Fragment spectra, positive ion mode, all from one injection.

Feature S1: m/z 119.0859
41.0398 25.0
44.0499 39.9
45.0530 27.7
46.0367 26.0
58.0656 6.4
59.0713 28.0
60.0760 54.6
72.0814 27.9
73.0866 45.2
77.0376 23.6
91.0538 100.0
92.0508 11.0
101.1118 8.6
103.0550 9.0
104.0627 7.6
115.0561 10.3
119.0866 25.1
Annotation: Ion formula C9H11+; adduct and structure open. Much of the strong signal is not assigned to this ion. Eluted at 21.0 min.

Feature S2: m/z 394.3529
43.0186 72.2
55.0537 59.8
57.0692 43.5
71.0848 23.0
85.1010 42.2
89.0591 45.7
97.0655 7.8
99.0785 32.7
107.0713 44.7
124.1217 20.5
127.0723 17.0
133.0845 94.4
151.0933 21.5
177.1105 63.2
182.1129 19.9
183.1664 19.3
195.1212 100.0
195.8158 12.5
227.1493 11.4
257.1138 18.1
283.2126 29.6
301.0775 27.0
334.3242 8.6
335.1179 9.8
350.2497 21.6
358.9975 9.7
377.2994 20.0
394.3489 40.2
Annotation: Ion C21H48NO5+, likely [M+NH4]+ of C21H44O5; structure open. Likely class: Organooxygen compounds. Estimated probability 0.75. Eluted at 21.1 min.
Ranked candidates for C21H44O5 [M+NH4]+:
- 2-[2-[2-(2-tridecoxyethoxy)ethoxy]ethoxy]ethanol, CCCCCCCCCCCCCOCCOCCOCCOCCO (0.38)
- 2-[2-[2-[2-(11-methyldodecoxy)ethoxy]ethoxy]ethoxy]ethanol, CC(C)CCCCCCCCCCOCCOCCOCCOCCO (0.04)
- 2-[2-[2-(2-tridecan-5-yloxyethoxy)ethoxy]ethoxy]ethanol, CCCCCCCCC(CCCC)OCCOCCOCCOCCO (0.03)
- something else (0.55)
Peak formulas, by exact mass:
- 43.0186: C2H3O+
- 55.0537: C4H7+
- 57.0692: C4H9+
- 71.0848: C5H11+
- 85.1010: C6H13+
- 97.0655: C6H9O+
- 107.0713: C4H11O3+
- 195.1212: C8H19O5+
- 394.3489: C21H48NO5+ (precursor)

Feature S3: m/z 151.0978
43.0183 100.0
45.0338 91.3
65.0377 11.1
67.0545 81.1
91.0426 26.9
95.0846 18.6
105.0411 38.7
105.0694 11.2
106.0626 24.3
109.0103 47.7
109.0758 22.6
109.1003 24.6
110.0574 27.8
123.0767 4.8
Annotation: By mass alone: 109.0758 C6H9N2+, 105.0694 C8H9+, 45.0338 C2H5O+. Formula: undetermined. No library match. Eluted at 21.3 min.

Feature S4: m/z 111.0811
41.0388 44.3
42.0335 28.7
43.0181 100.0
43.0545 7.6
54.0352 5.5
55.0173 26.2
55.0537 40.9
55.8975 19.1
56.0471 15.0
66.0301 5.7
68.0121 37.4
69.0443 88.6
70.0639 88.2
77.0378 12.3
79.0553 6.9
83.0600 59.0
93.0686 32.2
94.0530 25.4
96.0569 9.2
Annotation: Precursor loses C4H8 to 55.0173, C5H8 to 43.0181. By mass alone: 79.0553 C6H7+, 55.0537 C4H7+, 55.0173 C3H3O+, 43.0545 C3H7+, 43.0181 C2H3O+, 41.0388 C3H5+. Formula: undetermined. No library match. Eluted at 21.5 min.

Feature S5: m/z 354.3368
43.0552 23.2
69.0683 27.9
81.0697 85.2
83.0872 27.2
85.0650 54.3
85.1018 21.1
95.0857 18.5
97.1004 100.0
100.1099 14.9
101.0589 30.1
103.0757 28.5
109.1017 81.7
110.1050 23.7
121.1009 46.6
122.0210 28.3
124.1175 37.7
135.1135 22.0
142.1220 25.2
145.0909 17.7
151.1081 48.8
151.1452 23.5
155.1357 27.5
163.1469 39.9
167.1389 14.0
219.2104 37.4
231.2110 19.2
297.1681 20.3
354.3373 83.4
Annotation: Ion formula probably C22H44NO2+. Estimated probability 0.85. Eluted at 21.8 min.
Peak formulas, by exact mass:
- 43.0552: C3H7+
- 81.0697: C6H9+
- 85.0650: C5H9O+
- 85.1018: C6H13+
- 95.0857: C7H11+
- 97.1004: C7H13+
- 101.0589: C5H9O2+
- 103.0757: C5H11O2+
- 109.1017: C8H13+
- 121.1009: C9H13+
- 163.1469: C12H19+
- 354.3373: C22H44NO2+ (precursor)

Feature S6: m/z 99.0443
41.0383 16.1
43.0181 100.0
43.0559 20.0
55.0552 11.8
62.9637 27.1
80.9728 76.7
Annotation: Ion C5H7O2+, likely [M+H]+ of C5H6O2; structure open. Estimated probability 0.74. Eluted at 21.8 min.
Peak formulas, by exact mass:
- 41.0383: C3H5+ (C2H2O2 lost)
- 43.0181: C2H3O+ (C3H4O lost)
- 55.0552: C4H7+ (CO2 lost)

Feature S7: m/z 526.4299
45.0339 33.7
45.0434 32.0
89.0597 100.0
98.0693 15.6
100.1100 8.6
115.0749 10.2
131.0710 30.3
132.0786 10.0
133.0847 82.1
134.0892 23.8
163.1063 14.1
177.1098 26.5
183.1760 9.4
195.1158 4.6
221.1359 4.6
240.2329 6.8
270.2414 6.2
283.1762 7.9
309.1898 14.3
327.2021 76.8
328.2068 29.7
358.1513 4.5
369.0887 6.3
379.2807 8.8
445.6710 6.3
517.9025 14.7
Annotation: By mass alone: 163.1063 C6H15N2O3+, 89.0597 C4H9O2+, 45.0339 C2H5O+. Formula: undetermined. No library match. Eluted at 21.9 min.

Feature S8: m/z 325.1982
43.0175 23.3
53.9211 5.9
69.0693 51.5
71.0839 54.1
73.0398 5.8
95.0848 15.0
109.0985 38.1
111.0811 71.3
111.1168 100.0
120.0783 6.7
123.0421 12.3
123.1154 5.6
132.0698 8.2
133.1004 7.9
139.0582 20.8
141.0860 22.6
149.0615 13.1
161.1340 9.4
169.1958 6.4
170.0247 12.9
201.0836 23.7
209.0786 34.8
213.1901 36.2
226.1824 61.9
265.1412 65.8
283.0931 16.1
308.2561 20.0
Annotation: By mass alone: 169.1958 C12H25+, 111.1168 C8H15+, 111.0811 C7H11O+, 73.0398 C2H5N2O+, 69.0693 C5H9+, 43.0175 C2H3O+. Formula: undetermined. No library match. Eluted at 21.9 min.

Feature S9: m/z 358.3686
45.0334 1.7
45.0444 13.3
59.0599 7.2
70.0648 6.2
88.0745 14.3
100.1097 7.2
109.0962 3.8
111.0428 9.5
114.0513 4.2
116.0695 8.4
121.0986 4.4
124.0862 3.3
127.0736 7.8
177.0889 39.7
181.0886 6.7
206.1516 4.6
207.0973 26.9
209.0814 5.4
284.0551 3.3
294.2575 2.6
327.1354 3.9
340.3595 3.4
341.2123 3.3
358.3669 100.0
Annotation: Ion formula probably C22H48NO2+. Eluted at 22.0 min.

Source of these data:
Sample origin: Homo sapiens
Acquired on: 6545 Q-TOF LC/MS
Dose: 2 uL injection
Data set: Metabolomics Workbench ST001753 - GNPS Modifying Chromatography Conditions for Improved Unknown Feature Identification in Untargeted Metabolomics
